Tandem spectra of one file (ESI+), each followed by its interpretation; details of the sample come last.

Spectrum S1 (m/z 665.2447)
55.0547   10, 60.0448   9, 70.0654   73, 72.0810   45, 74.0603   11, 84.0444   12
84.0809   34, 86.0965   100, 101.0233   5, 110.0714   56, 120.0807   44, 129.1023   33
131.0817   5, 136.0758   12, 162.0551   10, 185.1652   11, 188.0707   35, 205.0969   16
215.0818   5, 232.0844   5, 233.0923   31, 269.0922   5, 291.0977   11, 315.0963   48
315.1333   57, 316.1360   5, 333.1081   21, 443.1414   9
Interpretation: Fragments with one fitting formula: 136.0758 C8H10NO+, 131.0817 C5H11N2O2+, 129.1023 C6H13N2O+, 120.0807 C8H10N+, 110.0714 C5H8N3+, 86.0965 C5H12N+, 84.0809 C5H10N+, 84.0444 C4H6NO+, 74.0603 C3H8NO+, 72.0810 C4H10N+, 70.0654 C4H8N+, 60.0448 C2H6NO+, 55.0547 C4H7+. Retention 4.4 min.

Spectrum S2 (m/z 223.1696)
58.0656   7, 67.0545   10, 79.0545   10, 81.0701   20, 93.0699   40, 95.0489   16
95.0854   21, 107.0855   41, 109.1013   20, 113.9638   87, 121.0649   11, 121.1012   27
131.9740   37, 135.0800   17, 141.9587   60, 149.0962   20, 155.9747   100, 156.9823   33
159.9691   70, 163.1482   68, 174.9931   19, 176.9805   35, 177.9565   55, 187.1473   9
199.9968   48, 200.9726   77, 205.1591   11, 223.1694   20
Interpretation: Ion formula probably C14H23O2+. May be an in-source fragment. Much of the strong signal is not assigned to this ion. Retention 4.9 min.

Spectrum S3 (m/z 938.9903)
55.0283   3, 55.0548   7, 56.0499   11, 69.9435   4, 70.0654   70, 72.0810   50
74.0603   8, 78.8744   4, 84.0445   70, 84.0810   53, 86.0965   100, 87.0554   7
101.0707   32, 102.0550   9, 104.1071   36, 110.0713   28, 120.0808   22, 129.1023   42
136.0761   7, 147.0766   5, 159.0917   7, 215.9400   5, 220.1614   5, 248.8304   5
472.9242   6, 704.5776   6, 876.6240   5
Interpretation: Fragments with one fitting formula: 159.0917 C10H11N2+, 147.0766 C5H11N2O3+, 136.0761 C8H10NO+, 129.1023 C6H13N2O+, 120.0808 C8H10N+, 110.0713 C5H8N3+, 104.1071 C5H14NO+, 102.0550 C4H8NO2+, 101.0707 C4H9N2O+, 87.0554 C3H7N2O+, 86.0965 C5H12N+, 84.0810 C5H10N+, 84.0445 C4H6NO+, 74.0603 C3H8NO+, 72.0810 C4H10N+, 70.0654 C4H8N+, 56.0499 C3H6N+, 55.0548 C4H7+. Retention 5.8 min.

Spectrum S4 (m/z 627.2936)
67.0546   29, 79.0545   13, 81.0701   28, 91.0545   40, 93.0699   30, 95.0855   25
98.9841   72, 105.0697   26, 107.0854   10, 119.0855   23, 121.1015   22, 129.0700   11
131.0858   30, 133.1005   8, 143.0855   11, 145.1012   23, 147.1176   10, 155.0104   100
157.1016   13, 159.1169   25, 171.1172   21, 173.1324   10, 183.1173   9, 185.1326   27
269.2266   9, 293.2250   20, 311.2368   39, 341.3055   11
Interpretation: Fragments with one fitting formula: 173.1324 C13H17+, 171.1172 C13H15+, 159.1169 C12H15+, 157.1016 C12H13+, 145.1012 C11H13+, 143.0855 C11H11+, 133.1005 C10H13+, 131.0858 C10H11+, 129.0700 C10H9+, 121.1015 C9H13+, 119.0855 C9H11+, 107.0854 C8H11+, 105.0697 C8H9+, 95.0855 C7H11+, 93.0699 C7H9+, 91.0545 C7H7+, 81.0701 C6H9+, 79.0545 C6H7+, 67.0546 C5H7+. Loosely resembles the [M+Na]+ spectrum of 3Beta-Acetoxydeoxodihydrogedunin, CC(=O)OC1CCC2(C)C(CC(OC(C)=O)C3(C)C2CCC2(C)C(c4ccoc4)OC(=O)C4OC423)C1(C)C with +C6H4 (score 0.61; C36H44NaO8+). Retention 5.9 min.

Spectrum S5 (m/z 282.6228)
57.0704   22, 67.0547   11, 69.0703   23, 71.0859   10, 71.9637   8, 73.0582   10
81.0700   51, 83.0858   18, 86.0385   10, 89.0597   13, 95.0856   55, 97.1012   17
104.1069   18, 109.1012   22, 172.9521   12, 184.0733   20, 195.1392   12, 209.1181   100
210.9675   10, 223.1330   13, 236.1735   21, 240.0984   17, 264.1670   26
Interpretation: Fragments with one fitting formula: 81.0700 C6H9+, 71.0859 C5H11+, 69.0703 C5H9+, 67.0547 C5H7+, 57.0704 C4H9+. Retention 6.0 min.

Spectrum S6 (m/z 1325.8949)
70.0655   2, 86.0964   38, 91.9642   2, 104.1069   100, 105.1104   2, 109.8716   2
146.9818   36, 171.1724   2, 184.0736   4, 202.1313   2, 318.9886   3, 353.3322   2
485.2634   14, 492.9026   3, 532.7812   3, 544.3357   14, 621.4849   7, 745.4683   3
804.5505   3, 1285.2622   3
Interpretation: Fragments with one fitting formula: 104.1069 C5H14NO+, 86.0964 C5H12N+. Retention 6.5 min.

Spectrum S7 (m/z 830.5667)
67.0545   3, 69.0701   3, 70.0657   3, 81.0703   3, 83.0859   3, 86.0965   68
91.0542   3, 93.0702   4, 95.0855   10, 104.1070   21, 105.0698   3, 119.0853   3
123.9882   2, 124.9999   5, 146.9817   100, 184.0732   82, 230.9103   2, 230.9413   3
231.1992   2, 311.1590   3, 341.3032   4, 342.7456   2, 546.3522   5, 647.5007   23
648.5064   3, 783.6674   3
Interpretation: Ion C46H82NNaO8P+, likely [M+Na]+ of C46H82NO8P; structure open. Likely class: Glycerophospholipids. (p = 0.89). Retention 6.8 min.
Peak assignments: 86.0965 C5H12N+; 93.0702 C7H9+; 95.0855 C7H11+; 104.1070 C5H14NO+; 146.9817 C2H5NaO4P+; 546.3522 C26H54NNaO7P+

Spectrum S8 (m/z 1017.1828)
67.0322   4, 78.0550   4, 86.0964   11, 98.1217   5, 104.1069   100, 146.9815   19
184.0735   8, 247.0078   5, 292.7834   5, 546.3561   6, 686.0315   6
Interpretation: Fragments with one fitting formula: 104.1069 C5H14NO+, 86.0964 C5H12N+. Retention 7.0 min.

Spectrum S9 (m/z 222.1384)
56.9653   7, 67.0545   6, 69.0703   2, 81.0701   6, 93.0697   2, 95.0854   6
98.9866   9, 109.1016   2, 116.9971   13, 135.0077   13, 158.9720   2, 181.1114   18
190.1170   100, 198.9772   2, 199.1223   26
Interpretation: No annotation. Retention 7.5 min.

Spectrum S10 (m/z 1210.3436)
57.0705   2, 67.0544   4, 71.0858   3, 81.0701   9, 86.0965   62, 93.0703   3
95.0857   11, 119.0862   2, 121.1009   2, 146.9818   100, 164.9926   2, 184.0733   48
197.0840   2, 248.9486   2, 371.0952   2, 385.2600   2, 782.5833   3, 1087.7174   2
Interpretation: Fragments with one fitting formula: 95.0857 C7H11+, 86.0965 C5H12N+, 81.0701 C6H9+. Retention 9.0 min.

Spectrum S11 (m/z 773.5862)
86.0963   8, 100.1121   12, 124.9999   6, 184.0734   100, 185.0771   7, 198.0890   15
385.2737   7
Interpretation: Fragments with one fitting formula: 100.1121 C6H14N+, 86.0963 C5H12N+. Retention 9.3 min.
